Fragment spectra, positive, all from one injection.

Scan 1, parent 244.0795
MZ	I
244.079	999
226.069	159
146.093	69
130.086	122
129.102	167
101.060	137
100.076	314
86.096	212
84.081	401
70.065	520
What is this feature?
Likely formula C8H15NO6 ([M+Na]+, ion C8H15NNaO6+). A better scan would help confirm this. (p = 0.71). Eluted at 0.5 min.
Candidates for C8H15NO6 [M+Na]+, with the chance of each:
  N-Acetyl-D-Mannosamine, CC(=O)NC(C=O)C(O)C(O)C(O)CO, p=11%
  N-acetylglucosamine, CC(=O)NC1C(O)OC(CO)C(O)C1O, p=4%
  not listed, p=85%
Annotated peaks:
  244.079 C8H15NNaO6+ precursor
  226.069 C8H13NNaO5+ loss of H2O
  130.086 C6H12NO2+
  101.060 C5H9O2+
  100.076 C5H10NO+
  86.096 C5H12N+
  84.081 C5H10N+
  70.065 C4H8N+

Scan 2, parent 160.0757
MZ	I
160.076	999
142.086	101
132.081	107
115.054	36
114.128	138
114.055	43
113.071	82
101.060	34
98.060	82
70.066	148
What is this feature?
Likely formula C10H9NO ([M+H]+, ion C10H10NO+). Eluted at 0.5 min.

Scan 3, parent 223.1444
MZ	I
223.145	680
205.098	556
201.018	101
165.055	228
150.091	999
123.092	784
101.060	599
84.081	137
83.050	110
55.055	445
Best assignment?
Ion formula C12H19N2O2+; adduct and structure open. A better scan would help confirm this. (p = 0.90). Eluted at 0.5 min.
Annotated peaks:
  223.145 C12H19N2O2+ precursor
  150.091 C9H12NO+ loss of C3H7NO
  123.092 C7H11N2+
  101.060 C5H9O2+
  84.081 C5H10N+
  83.050 C5H7O+
  55.055 C4H7+

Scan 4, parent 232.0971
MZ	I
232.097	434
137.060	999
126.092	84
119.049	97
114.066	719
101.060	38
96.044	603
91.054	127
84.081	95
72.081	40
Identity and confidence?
Best ion formula, uncertain: C13H14NO3+. (p = 0.58). Eluted at 0.5 min.
Candidates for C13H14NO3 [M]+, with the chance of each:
  Oc1ccc[n+](CCc2ccc(O)c(O)c2)c1 (in silico), p=18%
  not listed, p=82%
Annotated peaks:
  232.097 C13H14NO3+ precursor
  137.060 C8H9O2+ loss of C5H5NO
  119.049 C8H7O+
  96.044 C5H6NO+
  91.054 C7H7+
  84.081 C5H10N+

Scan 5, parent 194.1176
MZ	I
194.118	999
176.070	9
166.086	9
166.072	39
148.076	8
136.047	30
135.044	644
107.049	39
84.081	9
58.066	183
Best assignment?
Tentatively (4-carboxyphenyl)methyl-trimethylazanium, C[N+](C)(C)Cc1ccc(C(=O)O)cc1 (C11H16NO2, [M]+). (p = 0.57). Eluted at 0.5 min.
Candidates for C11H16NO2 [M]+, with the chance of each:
  (4-carboxyphenyl)methyl-trimethylazanium, C[N+](C)(C)Cc1ccc(C(=O)O)cc1, p=57%
  (3-carboxyphenyl)methyl-trimethylazanium, C[N+](C)(C)Cc1cccc(C(=O)O)c1, p=6%
  not listed, p=37%
Annotated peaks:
  194.118 C11H16NO2+ precursor
  135.044 C8H7O2+ loss of C3H9N
  107.049 C7H7O+ loss of C4H9NO
  58.066 C3H8N+

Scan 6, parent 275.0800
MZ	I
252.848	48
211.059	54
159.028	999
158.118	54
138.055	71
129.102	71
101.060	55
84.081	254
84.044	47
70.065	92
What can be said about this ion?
Fragments with one fitting formula: 158.118 C8H16NO2+, 138.055 C7H8NO2+, 101.060 C5H9O2+, 84.081 C5H10N+, 70.065 C4H8N+. Commonly read as 84.081 (lysine or pipecolate immonium), though other structures fit. Eluted at 0.5 min.

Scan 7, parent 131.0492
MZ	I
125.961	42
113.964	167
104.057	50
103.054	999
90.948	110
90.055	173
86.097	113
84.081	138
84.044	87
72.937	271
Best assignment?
Mass differences fit CO to 103.054. Fragments with one fitting formula: 103.054 C8H7+, 84.081 C5H10N+. Eluted at 0.5 min.

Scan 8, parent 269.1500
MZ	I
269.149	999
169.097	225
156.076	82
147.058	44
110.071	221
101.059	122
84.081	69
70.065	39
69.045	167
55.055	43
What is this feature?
Fragments with one fitting formula: 169.097 C8H13N2O2+, 110.071 C5H8N3+, 84.081 C5H10N+, 70.065 C4H8N+, 69.045 C3H5N2+, 55.055 C4H7+. Commonly read as 110.071 (histidine immonium), 84.081 (lysine or pipecolate immonium), 70.065 (proline immonium), though other structures fit. Eluted at 0.5 min.

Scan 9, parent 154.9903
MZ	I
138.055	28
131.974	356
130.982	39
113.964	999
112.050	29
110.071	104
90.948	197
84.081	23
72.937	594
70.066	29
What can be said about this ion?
Reads as inorganic or metal-containing ion. (p = 0.80). Eluted at 0.5 min.

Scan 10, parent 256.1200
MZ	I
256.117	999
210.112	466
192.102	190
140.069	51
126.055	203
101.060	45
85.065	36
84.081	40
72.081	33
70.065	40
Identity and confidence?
Fragments with one fitting formula: 85.065 C5H9O+, 84.081 C5H10N+, 72.081 C4H10N+, 70.065 C4H8N+. Eluted at 0.5 min.

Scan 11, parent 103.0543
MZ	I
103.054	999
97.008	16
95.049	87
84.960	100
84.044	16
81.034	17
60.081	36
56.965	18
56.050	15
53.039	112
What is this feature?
Ion formula C8H7+; adduct and structure open. A better scan would help confirm this. Eluted at 0.5 min.

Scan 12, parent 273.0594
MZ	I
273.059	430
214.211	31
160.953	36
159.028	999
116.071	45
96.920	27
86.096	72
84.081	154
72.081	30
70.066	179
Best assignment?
Likely formula C10H10N4O4 ([M+Na]+, ion C10H10N4NaO4+). (p = 0.80). Eluted at 0.5 min.
Candidates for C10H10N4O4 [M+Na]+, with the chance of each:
  O=c1[nH]cnc2c1ncn2C1OC(CO)C2OC21, p=9%
  O=c1[nH]cnc2c1ncn2C1OC(CO)=CC1O, p=3%
  not listed, p=88%
Annotated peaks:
  273.059 C10H10N4NaO4+ precursor
  159.028 C5H4N4NaO+
  70.066 C4H8N+

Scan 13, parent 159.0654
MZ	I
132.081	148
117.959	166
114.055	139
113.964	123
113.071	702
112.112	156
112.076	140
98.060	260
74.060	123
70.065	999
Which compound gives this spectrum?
Fragments with one fitting formula: 114.055 C5H8NO2+, 113.071 C5H9N2O+, 98.060 C5H8NO+. Eluted at 0.5 min.

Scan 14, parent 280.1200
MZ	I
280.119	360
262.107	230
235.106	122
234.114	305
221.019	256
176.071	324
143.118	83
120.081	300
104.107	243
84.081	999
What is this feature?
Best ion formula, uncertain: C14H18NO5+. (p = 0.73). Eluted at 0.5 min.
Annotated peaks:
  280.119 C14H18NO5+ precursor
  262.107 C14H16NO4+ loss of H2O
  176.071 C10H10NO2+
  120.081 C8H10N+
  84.081 C5H10N+

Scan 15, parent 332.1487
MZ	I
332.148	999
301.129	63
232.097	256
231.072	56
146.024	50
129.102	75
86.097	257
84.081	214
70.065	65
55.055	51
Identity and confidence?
Best ion formula, uncertain: C18H22NO5+. A better scan would help confirm this. (p = 0.82). Eluted at 0.6 min.
Candidates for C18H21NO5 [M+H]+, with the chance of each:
  Undulatine, COc1c2c(cc3c1OCO3)C13CCN(C2)C1CC(OC)C1OC13, p=24%
  not listed, p=76%
Annotated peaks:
  332.148 C18H22NO5+ precursor
  232.097 C13H14NO3+
  86.097 C5H12N+
  84.081 C5H10N+
  70.065 C4H8N+
  55.055 C4H7+

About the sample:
Organism: Rattus
MS platform: Q Exactive
Preparation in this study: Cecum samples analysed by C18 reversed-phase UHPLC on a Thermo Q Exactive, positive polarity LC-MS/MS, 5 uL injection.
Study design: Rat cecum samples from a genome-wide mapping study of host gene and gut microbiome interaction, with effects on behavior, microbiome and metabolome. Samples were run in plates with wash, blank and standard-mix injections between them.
Material: cecum
Method: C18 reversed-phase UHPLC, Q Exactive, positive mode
Title: SEED - Rat Cecum
Keywords: SEED, CMI, rat, cecum
